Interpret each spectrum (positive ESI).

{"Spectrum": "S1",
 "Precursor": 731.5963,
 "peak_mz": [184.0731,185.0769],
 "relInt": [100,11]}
A weak lead: SM 36:2;O2, C41H81N2O6P, [M+H]+. What was isolated is the M+2 isotope of that ion. The spectrum may be mixed. RT 419 s. CE 23.

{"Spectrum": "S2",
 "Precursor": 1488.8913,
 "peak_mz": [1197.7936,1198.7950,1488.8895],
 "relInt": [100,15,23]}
[M+Na]+ of C73H131N3O26; a weak lead is CCCCCCCCC=CCCCCCCCCCCCCCC(=O)NC(COC1OC(CO)C(OC2OC(CO)C(OC3OC(COC4(C(=O)O)CC(O)C(NC(C)=O)C(C(O)C(O)CO)O4)C(O)C(O)C3NC(C)=O)C(O)C2O)C(O)C1O)C(O)C=CCCCCCCCCCCCCC or something close to it. Likely class: Sphingolipids. Another ion of the same compound would help confirm this. RT 422 s. CE 23.

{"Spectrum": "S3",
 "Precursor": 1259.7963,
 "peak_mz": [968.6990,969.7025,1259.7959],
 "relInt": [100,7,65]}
Likely formula C63H116N2O21 ([M+Na]+, ion C63H116N2NaO21+). Likely class: Sphingolipids. RT 424 s. CE 23.
Chance of each structure for C63H116N2O21 [M+Na]+: 0.12 GM3 d18:1/22:0, CCCCCCCCCCCCCC=CC(O)C(COC1OC(CO)C(OC2OC(CO)C(O)C(OC3(C(=O)O)CC(O)C(NC(C)=O)C(C(O)C(O)CO)O3)C2O)C(O)C1O)NC(=O)CCCCCCCCCCCCCCCCCCCCC; 0.04 CCCCCCC=CCCCCCCCCCC(=O)NC(COC1OC(CO)C(OC2OC(CO)C(O)C(OC3(C(=O)O)CC(O)C(NC(C)=O)C(C(O)C(O)CO)O3)C2O)C(O)C1O)C(O)CCCCCCCCCCCCCCCCCCC; 0.03 CCCCCCCCC=CCCCCCC(=O)NC(COC1OC(CO)C(OC2OC(CO)C(O)C(OC3(C(=O)O)CC(O)C(NC(C)=O)C(C(O)C(O)CO)O3)C2O)C(O)C1O)C(O)CCCCCCCCCCCCCCCCCCCCC; 0.81 something else
Fragment ions: 968.6990 = C52H99NNaO13+; 1259.7959 = C63H116N2NaO21+ precursor

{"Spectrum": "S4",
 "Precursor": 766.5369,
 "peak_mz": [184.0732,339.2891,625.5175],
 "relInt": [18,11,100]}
Composition C43H77NO8P+; not identified further. RT 432 s. CE 23.

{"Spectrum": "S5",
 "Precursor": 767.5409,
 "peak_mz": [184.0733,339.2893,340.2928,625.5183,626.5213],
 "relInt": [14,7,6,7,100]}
Ion formula probably C41H78NNaO8P+. What was isolated is the M+1 isotope of that ion. RT 432 s. CE 23.

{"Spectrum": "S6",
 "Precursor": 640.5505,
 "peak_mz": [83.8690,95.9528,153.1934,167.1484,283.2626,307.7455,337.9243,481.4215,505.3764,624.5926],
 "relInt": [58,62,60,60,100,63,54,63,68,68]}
Ion formula probably C38H74NO6+. Much of the strong signal is not assigned to this ion. RT 440 s. CE 23.

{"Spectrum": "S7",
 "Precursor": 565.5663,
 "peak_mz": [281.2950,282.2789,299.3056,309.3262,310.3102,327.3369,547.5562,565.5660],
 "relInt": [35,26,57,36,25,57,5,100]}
Likely N-[2-(hexadecanoylamino)ethyl]octadecanamide, CCCCCCCCCCCCCCCCCC(=O)NCCNC(=O)CCCCCCCCCCCCCCC or a close isomer (C36H72N2O2, [M+H]+). RT 449 s. CE 23.
Chance of each structure for C36H72N2O2 [M+H]+: 0.71 N-[2-(hexadecanoylamino)ethyl]octadecanamide, CCCCCCCCCCCCCCCCCC(=O)NCCNC(=O)CCCCCCCCCCCCCCC; 0.29 something else
Fragment ions: 281.2950 = C18H37N2+; 282.2789 = C18H36NO+; 299.3056 = C18H39N2O+; 309.3262 = C20H41N2+; 310.3102 = C20H40NO+; 327.3369 = C20H43N2O+; 547.5562 = C36H71N2O+ (loss of H2O); 565.5660 = C36H73N2O2+ precursor

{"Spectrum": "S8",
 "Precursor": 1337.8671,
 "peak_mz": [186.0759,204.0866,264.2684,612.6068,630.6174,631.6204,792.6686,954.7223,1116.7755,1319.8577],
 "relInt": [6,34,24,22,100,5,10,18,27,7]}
Composition C68H125N2O23+; not identified further. Much of the strong signal is not assigned to this ion. RT 450 s. CE 23.

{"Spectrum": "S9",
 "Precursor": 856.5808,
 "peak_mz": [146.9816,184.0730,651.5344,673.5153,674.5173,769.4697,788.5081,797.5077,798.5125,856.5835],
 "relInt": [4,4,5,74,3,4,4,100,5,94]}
Likely formula C48H84NO8P ([M+Na]+, ion C48H84NNaO8P+). RT 459 s. CE 23.
Fragment ions: 146.9816 = C2H5NaO4P+; 651.5344 = C43H71O4+; 797.5077 = C45H75NaO8P+ (loss of C3H9N); 856.5835 = C48H84NNaO8P+ precursor

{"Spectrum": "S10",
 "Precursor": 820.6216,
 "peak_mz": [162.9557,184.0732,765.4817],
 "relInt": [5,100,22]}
Likely formula C48H86NO7P ([M+H]+, ion C48H87NO7P+). Likely class: Glycerophospholipids. RT 465 s. CE 23.
Fragment ions: 184.0732 = C5H15NO4P+

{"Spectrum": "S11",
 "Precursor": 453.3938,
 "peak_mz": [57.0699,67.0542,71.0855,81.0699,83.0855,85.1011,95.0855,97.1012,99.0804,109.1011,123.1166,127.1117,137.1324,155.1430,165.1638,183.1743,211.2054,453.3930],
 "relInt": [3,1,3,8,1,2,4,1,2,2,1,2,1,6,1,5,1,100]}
Ion formula probably C28H53O4+. RT 500 s. CE 23.
Fragment ions: 57.0699 = C4H9+; 67.0542 = C5H7+; 71.0855 = C5H11+; 81.0699 = C6H9+; 83.0855 = C6H11+; 85.1011 = C6H13+; 95.0855 = C7H11+; 97.1012 = C7H13+; 99.0804 = C6H11O+; 109.1011 = C8H13+; 123.1166 = C9H15+; 127.1117 = C8H15O+; 137.1324 = C10H17+; 155.1430 = C10H19O+; 165.1638 = C12H21+; 183.1743 = C12H23O+; 211.2054 = C14H27O+; 453.3930 = C28H53O4+ precursor

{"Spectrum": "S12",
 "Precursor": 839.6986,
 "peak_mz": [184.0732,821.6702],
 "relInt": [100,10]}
Likely formula C49H95N2O6P ([M+H]+, ion C49H96N2O6P+). RT 509 s. CE 23.
Fragment ions: 184.0732 = C5H15NO4P+

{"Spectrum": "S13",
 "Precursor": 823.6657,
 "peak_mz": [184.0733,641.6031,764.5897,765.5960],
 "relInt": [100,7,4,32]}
Ion formula probably C46H93N2NaO6P+. RT 516 s. CE 23.

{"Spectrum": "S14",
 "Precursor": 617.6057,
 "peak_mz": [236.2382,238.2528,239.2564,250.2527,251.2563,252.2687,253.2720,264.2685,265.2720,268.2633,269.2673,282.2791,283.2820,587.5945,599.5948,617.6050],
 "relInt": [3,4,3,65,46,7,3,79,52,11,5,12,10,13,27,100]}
Probably Cer 41:2;O2, C41H79NO3, as [M+H-H2O]+. What was isolated is the M+1 isotope of that ion. RT 520 s. CE 23.

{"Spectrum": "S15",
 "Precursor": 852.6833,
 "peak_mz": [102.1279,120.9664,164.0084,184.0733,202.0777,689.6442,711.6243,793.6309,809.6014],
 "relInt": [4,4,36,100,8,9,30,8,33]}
A weak lead: PC O-42:4, C50H94NO7P, [M+H]+. The spectrum may be mixed. RT 553 s. CE 23.
Fragment ions: 184.0733 = C5H15NO4P+; 689.6442 = C45H85O4+

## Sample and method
Organism: Homo sapiens
Acquired on: Thermo Orbitrap Exploris 240
Study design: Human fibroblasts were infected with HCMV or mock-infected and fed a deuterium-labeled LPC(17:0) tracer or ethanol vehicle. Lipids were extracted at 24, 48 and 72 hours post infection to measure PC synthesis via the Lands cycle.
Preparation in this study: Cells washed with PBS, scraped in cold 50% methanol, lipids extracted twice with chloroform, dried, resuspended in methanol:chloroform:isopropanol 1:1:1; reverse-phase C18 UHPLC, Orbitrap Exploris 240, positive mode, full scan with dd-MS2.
Time: 48 hours post infection
Material: cultured fibroblast cells
Treatment: HCMV infection (TB40/E-GFP)
Strain: HFF-hTERT fibroblasts
Dataset: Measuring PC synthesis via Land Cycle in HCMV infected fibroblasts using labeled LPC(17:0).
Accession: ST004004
